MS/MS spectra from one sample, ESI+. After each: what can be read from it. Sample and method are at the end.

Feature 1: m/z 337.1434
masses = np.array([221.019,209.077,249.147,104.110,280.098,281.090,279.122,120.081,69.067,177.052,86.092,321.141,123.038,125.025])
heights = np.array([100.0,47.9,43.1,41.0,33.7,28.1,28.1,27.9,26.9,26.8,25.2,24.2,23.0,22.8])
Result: By mass alone: 120.081 C8H10N+. Possible markers: 120.081 (phenylalanine immonium). No confident formula. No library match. Retention 0.5 min.

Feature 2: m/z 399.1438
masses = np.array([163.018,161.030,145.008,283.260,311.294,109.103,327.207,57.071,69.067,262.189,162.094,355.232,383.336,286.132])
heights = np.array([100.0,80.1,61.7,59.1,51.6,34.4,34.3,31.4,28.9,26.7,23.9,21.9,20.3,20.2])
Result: By mass alone: 57.071 C4H9+. No confident formula. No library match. Retention 0.3 min.

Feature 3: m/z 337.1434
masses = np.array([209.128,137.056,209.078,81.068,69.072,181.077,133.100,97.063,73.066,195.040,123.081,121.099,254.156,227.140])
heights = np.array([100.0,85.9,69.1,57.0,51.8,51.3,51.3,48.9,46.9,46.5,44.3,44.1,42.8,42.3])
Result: Best ion formula, uncertain: C21H21O4+. This scan alone may not settle the call. Some main peaks are unassigned, so the spectrum may be mixed. Retention 0.8 min.

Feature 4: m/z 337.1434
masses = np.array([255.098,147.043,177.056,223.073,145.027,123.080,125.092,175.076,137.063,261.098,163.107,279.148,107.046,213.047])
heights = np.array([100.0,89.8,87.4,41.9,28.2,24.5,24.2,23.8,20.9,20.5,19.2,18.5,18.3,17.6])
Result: No confident formula. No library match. Retention 0.7 min.

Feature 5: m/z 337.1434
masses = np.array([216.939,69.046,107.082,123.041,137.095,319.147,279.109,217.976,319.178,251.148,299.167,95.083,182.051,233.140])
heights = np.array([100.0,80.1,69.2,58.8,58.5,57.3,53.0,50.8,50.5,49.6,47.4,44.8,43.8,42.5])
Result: By mass alone: 69.046 C3H5N2+. No confident formula. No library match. Retention 0.2 min.

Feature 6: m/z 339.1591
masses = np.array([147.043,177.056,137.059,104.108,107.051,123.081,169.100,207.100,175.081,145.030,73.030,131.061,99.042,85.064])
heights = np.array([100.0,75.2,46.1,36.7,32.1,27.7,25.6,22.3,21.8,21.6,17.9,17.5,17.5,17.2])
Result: By mass alone: 169.100 C13H13+, 104.108 C5H14NO+. Possible markers: 104.108 (choline). No confident formula. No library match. Retention 0.6 min.

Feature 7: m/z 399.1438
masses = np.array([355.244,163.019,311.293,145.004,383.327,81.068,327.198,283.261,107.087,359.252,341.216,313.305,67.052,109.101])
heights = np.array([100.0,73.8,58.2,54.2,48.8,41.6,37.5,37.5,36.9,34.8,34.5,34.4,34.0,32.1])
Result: By mass alone: 109.101 C8H13+. No confident formula. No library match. Retention 0.2 min.

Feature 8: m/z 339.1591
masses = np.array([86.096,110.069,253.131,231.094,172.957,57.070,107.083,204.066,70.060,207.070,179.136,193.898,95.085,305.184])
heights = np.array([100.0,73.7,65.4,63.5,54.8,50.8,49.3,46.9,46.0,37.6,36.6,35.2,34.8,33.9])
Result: By mass alone: 95.085 C7H11+, 86.096 C5H12N+, 57.070 C4H9+. Possible markers: 86.096 (leucine or isoleucine immonium). No confident formula. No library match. Retention 0.3 min.

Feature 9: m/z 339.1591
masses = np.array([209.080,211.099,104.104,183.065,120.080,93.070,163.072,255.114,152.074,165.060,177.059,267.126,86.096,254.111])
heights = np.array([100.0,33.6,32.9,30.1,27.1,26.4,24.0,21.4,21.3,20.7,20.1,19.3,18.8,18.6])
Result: By mass alone: 120.080 C8H10N+, 93.070 C7H9+, 86.096 C5H12N+. Possible markers: 120.080 (phenylalanine immonium), 86.096 (leucine or isoleucine immonium). No confident formula. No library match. Retention 0.5 min.

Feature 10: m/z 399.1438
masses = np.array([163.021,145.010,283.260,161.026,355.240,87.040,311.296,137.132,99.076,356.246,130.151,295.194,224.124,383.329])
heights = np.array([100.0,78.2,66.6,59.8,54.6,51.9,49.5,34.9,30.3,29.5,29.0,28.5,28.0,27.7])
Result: By mass alone: 137.132 C10H17+. No confident formula. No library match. Retention 0.2 min.

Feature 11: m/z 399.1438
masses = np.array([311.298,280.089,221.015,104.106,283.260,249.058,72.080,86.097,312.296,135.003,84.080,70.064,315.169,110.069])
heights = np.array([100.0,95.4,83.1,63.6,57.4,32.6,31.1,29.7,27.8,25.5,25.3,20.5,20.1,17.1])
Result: By mass alone: 104.106 C5H14NO+, 86.097 C5H12N+, 84.080 C5H10N+, 72.080 C4H10N+, 70.064 C4H8N+. Possible markers: 104.106 (choline), 86.097 (leucine or isoleucine immonium), 84.080 (lysine or pipecolate immonium). No confident formula. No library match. Retention 0.4 min.

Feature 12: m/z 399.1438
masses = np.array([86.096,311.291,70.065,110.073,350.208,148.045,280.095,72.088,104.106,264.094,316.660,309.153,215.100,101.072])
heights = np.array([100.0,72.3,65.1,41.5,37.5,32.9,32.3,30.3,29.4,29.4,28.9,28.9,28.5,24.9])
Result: By mass alone: 86.096 C5H12N+, 70.065 C4H8N+. Possible markers: 86.096 (leucine or isoleucine immonium), 70.065 (proline immonium). No confident formula. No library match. Retention 0.3 min.

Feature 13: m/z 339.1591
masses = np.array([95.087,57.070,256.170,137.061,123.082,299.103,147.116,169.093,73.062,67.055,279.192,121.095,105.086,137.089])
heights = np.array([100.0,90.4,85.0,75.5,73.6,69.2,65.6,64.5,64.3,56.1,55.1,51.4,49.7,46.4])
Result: Main product ions: 147.116 C11H15+, 57.070 C4H9+. Best ion formula, uncertain: C21H23O4+. Some main peaks are unassigned, so the spectrum may be mixed. Retention 0.9 min.

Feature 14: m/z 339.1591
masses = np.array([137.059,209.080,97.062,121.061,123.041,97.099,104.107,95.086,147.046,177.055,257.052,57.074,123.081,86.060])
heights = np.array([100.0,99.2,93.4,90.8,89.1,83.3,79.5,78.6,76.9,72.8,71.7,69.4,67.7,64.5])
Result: Peaks explained: 209.080 C11H13O4+, 177.055 C10H9O3+, 137.059 C8H9O2+, 95.086 C7H11+. Best ion formula, uncertain: C21H23O4+. Some main peaks are unassigned, so the spectrum may be mixed. Retention 0.8 min.

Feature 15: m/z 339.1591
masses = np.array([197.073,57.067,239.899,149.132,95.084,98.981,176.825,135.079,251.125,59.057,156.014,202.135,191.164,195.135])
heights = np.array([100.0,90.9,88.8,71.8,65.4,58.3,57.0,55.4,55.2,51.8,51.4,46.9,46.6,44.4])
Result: Assigned ions: 149.132 C11H17+, 135.079 C9H11O+, 95.084 C7H11+. Best ion formula, uncertain: C21H23O4+. Some main peaks are unassigned, so the spectrum may be mixed. Retention 0.1 min.

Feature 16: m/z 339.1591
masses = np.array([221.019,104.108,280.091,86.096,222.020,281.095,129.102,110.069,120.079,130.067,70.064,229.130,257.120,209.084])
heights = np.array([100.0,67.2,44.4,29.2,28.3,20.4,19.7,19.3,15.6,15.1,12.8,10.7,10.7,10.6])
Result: By mass alone: 129.102 C6H13N2O+, 86.096 C5H12N+, 70.064 C4H8N+. Possible markers: 86.096 (leucine or isoleucine immonium). No confident formula. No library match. Retention 0.4 min.

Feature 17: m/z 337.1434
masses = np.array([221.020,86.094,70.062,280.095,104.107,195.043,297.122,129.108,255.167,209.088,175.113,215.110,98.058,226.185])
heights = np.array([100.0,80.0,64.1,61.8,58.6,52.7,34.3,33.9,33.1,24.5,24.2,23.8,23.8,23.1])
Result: By mass alone: 104.107 C5H14NO+. Possible markers: 104.107 (choline). No confident formula. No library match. Retention 0.4 min.

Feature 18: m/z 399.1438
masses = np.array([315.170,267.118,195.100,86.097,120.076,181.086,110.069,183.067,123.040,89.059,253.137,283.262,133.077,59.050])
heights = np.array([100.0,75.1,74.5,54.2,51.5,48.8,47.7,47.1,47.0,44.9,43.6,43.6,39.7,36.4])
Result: By mass alone: 89.059 C4H9O2+, 86.097 C5H12N+, 59.050 C3H7O+. Possible markers: 89.059 (polyethylene glycol unit), 86.097 (leucine or isoleucine immonium). No confident formula. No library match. Retention 0.5 min.

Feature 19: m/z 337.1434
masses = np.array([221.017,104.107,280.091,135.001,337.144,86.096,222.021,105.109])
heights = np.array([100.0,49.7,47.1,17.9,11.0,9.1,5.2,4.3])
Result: By mass alone: 104.107 C5H14NO+, 86.096 C5H12N+. Possible markers: 104.107 (choline). No confident formula. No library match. Retention 0.4 min.

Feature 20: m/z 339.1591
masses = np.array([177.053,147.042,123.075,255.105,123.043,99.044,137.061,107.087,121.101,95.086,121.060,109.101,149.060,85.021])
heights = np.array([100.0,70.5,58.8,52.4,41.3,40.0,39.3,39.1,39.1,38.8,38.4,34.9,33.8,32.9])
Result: Main product ions: 123.043 C7H7O2+, 121.101 C9H13+, 99.044 C5H7O2+, 95.086 C7H11+. Best ion formula, uncertain: C21H23O4+. Some main peaks are unassigned, so the spectrum may be mixed. Retention 0.8 min.

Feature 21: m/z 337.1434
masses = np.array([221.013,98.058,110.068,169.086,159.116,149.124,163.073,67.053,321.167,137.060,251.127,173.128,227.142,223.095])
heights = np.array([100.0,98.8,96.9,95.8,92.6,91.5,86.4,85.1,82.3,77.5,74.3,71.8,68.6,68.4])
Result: Best ion formula, uncertain: C21H21O4+. This scan alone may not settle the call. Some main peaks are unassigned, so the spectrum may be mixed. Retention 0.6 min.

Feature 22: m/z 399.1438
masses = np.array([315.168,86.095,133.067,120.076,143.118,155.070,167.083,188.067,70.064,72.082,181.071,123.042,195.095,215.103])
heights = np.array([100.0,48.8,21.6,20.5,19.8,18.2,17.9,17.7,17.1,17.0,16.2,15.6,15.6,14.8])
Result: By mass alone: 143.118 C7H15N2O+, 86.095 C5H12N+, 70.064 C4H8N+. Possible markers: 86.095 (leucine or isoleucine immonium), 70.064 (proline immonium). No confident formula. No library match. Retention 0.4 min.

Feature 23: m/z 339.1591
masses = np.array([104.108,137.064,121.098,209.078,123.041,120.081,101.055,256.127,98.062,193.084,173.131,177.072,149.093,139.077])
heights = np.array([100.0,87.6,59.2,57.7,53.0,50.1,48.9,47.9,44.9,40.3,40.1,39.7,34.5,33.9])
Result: By mass alone: 120.081 C8H10N+. Possible markers: 120.081 (phenylalanine immonium). No confident formula. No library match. Retention 0.6 min.

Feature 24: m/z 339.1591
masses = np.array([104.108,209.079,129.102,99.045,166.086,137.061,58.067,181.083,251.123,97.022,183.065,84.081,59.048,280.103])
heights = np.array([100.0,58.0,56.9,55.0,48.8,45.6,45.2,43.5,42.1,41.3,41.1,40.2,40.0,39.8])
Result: By mass alone: 104.108 C5H14NO+, 84.081 C5H10N+, 59.048 C3H7O+. Possible markers: 104.108 (choline), 84.081 (lysine or pipecolate immonium). No confident formula. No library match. Retention 0.5 min.

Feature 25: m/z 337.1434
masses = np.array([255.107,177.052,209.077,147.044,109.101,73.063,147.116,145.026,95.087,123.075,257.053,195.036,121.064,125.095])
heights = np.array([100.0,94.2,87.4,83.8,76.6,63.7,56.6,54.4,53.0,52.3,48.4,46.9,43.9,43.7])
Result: Best ion formula, uncertain: C21H21O4+. This scan alone may not settle the call. Some main peaks are unassigned, so the spectrum may be mixed. Retention 0.8 min.

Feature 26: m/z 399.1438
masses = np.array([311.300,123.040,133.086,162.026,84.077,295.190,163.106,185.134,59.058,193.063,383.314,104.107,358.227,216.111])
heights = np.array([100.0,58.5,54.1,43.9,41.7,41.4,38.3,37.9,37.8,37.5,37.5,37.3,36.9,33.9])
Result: By mass alone: 133.086 C6H13O3+, 104.107 C5H14NO+. Possible markers: 133.086 (polyethylene glycol unit), 104.107 (choline). No confident formula. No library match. Retention 0.9 min.

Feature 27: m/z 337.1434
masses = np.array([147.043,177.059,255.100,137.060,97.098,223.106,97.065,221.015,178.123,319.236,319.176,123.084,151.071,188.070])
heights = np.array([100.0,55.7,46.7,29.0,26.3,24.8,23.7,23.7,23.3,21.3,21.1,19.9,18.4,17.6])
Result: By mass alone: 137.060 C8H9O2+, 97.065 C6H9O+. No confident formula. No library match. Retention 0.7 min.

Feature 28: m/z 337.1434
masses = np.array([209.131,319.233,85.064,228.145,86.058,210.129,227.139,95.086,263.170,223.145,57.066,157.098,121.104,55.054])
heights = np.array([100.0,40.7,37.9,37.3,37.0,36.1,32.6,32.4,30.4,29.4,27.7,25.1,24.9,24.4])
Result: Best ion formula, uncertain: C21H21O4+. This scan alone may not settle the call. Some main peaks are unassigned, so the spectrum may be mixed. Retention 0.9 min.

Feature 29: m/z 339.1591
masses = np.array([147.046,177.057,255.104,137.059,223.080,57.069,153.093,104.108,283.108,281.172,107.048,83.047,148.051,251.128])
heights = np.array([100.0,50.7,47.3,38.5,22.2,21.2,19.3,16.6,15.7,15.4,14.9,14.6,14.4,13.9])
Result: Main product ions: 137.059 C8H9O2+, 57.069 C4H9+. Best ion formula, uncertain: C21H23O4+. Some main peaks are unassigned, so the spectrum may be mixed. Retention 0.7 min.

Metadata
Organism: Homo sapiens
MS platform: 6520 Quadrupole Time-of-Flight LC/MS
Study design: In vitro metabolism of curcumin by human liver microsomes, analysed by LC-MS to detect curcumin metabolites.
Preparation in this study: Curcumin incubated with human liver microsomes in vitro; analysed by LC-QTOF MS on an Agilent 6520.
Setting: in vitro incubation
Material: human liver microsomes
Treatment: curcumin
Title: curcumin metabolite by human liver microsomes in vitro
